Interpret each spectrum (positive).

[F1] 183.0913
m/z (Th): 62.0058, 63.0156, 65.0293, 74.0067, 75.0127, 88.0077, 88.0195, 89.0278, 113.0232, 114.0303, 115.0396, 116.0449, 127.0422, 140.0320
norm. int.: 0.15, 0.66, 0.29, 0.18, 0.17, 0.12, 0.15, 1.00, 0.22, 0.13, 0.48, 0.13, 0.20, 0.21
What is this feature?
Tentative composition C12H11N2+. A better scan would help confirm this. Much of the strong signal is not assigned to this ion. Retention 1.2 min.

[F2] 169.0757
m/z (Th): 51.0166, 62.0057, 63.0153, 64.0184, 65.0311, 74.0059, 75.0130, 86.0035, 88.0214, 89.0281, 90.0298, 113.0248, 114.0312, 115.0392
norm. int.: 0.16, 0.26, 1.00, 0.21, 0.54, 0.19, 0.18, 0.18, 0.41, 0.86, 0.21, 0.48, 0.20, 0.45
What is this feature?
Ion formula C11H9N2+; adduct and structure open. A better scan would help confirm this. Much of the strong signal is not assigned to this ion. Retention 1.1 min.

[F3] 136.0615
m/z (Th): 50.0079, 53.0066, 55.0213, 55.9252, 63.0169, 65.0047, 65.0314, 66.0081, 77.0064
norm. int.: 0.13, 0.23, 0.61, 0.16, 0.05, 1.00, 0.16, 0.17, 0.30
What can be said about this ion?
Tentative composition C5H6N5+. A better scan would help confirm this. Much of the strong signal is not assigned to this ion. Retention 1.2 min.

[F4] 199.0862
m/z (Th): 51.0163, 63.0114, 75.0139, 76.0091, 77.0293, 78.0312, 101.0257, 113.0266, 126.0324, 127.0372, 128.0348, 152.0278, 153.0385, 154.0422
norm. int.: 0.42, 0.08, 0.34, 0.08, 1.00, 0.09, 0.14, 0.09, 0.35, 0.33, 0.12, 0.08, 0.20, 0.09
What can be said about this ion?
Ion formula C12H11N2O+; adduct and structure open. A better scan would help confirm this. Much of the strong signal is not assigned to this ion. Retention 1.1 min.

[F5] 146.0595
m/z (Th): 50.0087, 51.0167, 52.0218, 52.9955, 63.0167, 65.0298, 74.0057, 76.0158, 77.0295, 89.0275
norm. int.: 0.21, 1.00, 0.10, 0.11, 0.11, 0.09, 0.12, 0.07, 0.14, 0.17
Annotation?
Ion formula C9H8NO+; adduct and structure open. Much of the strong signal is not assigned to this ion. Retention 1.1 min.

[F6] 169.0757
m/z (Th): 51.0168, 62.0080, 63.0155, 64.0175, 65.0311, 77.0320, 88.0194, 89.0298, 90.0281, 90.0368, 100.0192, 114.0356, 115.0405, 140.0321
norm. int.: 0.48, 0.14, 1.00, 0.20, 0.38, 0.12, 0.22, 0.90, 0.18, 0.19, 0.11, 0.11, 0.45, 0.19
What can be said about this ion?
Ion formula C11H9N2+; adduct and structure open. A better scan would help confirm this. Much of the strong signal is not assigned to this ion. Retention 1.2 min.

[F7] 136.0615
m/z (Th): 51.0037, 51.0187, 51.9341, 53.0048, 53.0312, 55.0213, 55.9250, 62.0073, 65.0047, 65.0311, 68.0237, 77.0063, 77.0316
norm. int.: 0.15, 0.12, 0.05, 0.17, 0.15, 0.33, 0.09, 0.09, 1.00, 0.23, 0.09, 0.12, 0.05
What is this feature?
Tentative composition C5H6N5+. Much of the strong signal is not assigned to this ion. Retention 1.2 min.

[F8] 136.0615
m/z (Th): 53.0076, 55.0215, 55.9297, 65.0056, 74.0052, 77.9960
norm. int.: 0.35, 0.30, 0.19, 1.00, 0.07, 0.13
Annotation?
Tentative composition C5H6N5+. A better scan would help confirm this. Much of the strong signal is not assigned to this ion. Retention 1.2 min.

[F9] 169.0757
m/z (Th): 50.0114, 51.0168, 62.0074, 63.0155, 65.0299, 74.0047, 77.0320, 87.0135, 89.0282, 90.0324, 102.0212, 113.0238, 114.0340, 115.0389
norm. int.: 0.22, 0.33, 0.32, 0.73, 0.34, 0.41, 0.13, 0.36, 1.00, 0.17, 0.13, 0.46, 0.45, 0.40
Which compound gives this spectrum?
Ion formula C11H9N2+; adduct and structure open. A better scan would help confirm this. Much of the strong signal is not assigned to this ion. Retention 1.2 min.

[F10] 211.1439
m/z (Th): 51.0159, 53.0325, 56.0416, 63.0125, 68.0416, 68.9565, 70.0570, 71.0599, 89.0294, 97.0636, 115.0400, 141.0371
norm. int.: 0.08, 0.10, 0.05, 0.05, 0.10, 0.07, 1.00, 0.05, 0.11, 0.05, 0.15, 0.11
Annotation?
Tentative composition C11H19N2O2+. A better scan would help confirm this. Much of the strong signal is not assigned to this ion. Retention 1.2 min.

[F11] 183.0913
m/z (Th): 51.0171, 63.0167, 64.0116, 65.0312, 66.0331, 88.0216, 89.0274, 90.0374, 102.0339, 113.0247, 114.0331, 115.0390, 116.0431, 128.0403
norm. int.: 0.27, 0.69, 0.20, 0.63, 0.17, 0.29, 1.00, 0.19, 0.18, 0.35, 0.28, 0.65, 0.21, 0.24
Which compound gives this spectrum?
Tentative composition C12H11N2+. A better scan would help confirm this. Much of the strong signal is not assigned to this ion. Retention 1.2 min.

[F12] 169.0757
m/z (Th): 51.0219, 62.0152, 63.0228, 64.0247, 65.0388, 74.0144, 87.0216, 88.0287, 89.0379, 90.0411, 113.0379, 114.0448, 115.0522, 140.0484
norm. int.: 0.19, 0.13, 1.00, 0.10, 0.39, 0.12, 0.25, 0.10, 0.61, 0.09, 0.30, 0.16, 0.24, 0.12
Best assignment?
[M+H]+ of C11H8N2; best candidate, uncertain: Norharman, c1ccc2c(c1)[nH]c1cnccc12. (p = 0.53). Retention 1.1 min.
Candidates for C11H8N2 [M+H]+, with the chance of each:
Norharman, c1ccc2c(c1)[nH]c1cnccc12: 0.53
C1=Cc2c[nH]c3cccc(c23)C=N1: 0.04
other: 0.43
Peak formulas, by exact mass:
51.0219 C4H3+
63.0228 C5H3+
65.0388 C5H5+
89.0379 C7H5+
113.0379 C9H5+
115.0522 C9H7+
140.0484 C10H6N+

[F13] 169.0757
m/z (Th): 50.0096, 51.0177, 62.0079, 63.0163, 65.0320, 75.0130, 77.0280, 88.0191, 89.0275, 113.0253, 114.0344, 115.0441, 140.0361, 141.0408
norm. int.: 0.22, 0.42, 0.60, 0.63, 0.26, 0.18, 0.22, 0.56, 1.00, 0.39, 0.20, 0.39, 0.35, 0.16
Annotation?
Ion formula C11H9N2+; adduct and structure open. A better scan would help confirm this. Retention 1.2 min.

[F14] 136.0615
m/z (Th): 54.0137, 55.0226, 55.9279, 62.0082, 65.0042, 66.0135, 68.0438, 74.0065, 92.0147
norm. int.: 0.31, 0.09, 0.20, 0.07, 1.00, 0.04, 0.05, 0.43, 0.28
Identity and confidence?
Tentative composition C5H6N5+. Much of the strong signal is not assigned to this ion. Retention 1.2 min.

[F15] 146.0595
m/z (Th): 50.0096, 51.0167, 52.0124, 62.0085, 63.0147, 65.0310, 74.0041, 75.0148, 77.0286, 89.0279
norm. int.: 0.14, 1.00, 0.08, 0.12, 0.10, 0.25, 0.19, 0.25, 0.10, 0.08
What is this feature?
Ion formula C9H8NO+; adduct and structure open. Much of the strong signal is not assigned to this ion. Retention 1.1 min.

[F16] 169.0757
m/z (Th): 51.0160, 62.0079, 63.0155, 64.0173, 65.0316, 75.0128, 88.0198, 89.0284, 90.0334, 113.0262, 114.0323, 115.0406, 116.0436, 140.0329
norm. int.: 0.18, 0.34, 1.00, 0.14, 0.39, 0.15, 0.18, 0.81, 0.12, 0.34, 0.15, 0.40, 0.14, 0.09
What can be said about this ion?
Ion formula C11H9N2+; adduct and structure open. A better scan would help confirm this. Much of the strong signal is not assigned to this ion. Retention 1.1 min.

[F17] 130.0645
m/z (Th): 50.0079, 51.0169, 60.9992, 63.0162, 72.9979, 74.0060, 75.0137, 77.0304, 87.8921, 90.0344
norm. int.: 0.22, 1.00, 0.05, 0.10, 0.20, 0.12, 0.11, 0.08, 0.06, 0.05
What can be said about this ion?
Tentative composition C9H8N+. Much of the strong signal is not assigned to this ion. Retention 1.1 min.

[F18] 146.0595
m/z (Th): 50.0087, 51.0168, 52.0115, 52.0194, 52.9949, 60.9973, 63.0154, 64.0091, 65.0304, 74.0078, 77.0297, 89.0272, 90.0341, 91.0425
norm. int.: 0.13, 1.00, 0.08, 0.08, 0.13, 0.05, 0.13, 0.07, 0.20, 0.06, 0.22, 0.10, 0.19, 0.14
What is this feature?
Ion formula C9H8NO+; adduct and structure open. Much of the strong signal is not assigned to this ion. Retention 1.1 min.

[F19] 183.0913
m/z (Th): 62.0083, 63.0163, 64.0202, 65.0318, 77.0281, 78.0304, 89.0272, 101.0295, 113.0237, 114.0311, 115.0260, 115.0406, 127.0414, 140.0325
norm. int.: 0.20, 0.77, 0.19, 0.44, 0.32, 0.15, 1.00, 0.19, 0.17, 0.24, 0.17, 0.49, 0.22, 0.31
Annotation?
Tentative composition C12H11N2+. A better scan would help confirm this. Much of the strong signal is not assigned to this ion. Retention 1.2 min.

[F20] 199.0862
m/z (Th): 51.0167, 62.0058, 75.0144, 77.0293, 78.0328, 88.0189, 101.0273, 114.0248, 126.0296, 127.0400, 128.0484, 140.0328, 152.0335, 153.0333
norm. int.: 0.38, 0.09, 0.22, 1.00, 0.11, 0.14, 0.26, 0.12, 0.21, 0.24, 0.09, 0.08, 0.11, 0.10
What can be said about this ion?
Ion formula C12H11N2O+; adduct and structure open. A better scan would help confirm this. Much of the strong signal is not assigned to this ion. Retention 1.1 min.

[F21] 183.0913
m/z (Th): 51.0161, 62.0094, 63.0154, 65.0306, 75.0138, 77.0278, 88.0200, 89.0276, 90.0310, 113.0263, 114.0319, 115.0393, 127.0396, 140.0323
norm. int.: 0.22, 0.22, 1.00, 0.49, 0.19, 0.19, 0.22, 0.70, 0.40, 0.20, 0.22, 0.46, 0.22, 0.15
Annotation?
Tentative composition C12H11N2+. A better scan would help confirm this. Much of the strong signal is not assigned to this ion. Retention 1.2 min.

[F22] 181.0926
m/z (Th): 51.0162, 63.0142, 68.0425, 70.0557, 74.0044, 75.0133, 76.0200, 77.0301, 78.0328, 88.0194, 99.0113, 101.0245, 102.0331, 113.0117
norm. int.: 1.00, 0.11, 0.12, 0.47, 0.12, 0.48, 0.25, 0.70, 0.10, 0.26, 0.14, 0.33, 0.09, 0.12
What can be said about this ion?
Unassigned. Retention 1.1 min.

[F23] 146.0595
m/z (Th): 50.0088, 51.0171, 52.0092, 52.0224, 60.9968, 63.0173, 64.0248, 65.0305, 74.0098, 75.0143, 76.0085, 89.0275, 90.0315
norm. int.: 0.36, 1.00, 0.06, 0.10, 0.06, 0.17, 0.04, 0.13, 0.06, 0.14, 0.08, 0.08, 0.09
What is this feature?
Ion formula C9H8NO+; adduct and structure open. Much of the strong signal is not assigned to this ion. Retention 1.1 min.

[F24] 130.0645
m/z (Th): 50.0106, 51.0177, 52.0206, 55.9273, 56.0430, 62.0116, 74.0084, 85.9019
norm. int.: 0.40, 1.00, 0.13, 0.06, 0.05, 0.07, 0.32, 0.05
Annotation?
Tentative composition C9H8N+. Much of the strong signal is not assigned to this ion. Retention 1.1 min.

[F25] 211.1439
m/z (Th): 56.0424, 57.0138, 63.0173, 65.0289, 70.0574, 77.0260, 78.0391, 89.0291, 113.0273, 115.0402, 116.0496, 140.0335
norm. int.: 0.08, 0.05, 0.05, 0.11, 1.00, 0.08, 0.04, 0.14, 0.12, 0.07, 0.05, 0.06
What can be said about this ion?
Tentative composition C11H19N2O2+. A better scan would help confirm this. Much of the strong signal is not assigned to this ion. Retention 1.2 min.

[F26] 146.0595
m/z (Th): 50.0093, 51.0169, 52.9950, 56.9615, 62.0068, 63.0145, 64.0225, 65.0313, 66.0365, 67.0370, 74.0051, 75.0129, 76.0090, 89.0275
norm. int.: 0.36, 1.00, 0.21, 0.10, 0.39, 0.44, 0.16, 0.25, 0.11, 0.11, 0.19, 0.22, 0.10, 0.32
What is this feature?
Ion formula C9H8NO+; adduct and structure open. Much of the strong signal is not assigned to this ion. Retention 1.1 min.

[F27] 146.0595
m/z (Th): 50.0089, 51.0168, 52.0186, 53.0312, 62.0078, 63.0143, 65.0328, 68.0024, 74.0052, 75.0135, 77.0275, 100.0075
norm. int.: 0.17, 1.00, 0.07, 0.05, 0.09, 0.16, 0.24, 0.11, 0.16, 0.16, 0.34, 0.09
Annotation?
Ion formula C9H8NO+; adduct and structure open. Much of the strong signal is not assigned to this ion. Retention 1.2 min.

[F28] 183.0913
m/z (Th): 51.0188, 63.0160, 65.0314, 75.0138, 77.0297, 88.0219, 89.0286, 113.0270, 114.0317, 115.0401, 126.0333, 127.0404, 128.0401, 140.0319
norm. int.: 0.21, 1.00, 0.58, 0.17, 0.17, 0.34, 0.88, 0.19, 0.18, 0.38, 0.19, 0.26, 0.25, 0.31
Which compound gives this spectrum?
Tentative composition C12H11N2+. A better scan would help confirm this. Much of the strong signal is not assigned to this ion. Retention 1.2 min.

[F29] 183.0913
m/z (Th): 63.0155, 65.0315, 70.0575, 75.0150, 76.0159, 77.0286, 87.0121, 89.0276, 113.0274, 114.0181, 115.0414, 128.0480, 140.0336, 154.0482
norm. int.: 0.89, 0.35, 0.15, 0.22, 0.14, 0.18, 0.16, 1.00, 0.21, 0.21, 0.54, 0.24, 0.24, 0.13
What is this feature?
Ion formula C12H11N2+; adduct and structure open. A better scan would help confirm this. Much of the strong signal is not assigned to this ion. Retention 1.2 min.

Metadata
Organism or sample type: Antarctic bacteria
Mass spectrometer: Agilent QTOF
Preparation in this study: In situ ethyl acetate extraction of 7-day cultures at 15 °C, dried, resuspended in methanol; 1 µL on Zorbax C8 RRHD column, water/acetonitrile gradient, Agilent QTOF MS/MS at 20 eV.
Medium: M2
Title: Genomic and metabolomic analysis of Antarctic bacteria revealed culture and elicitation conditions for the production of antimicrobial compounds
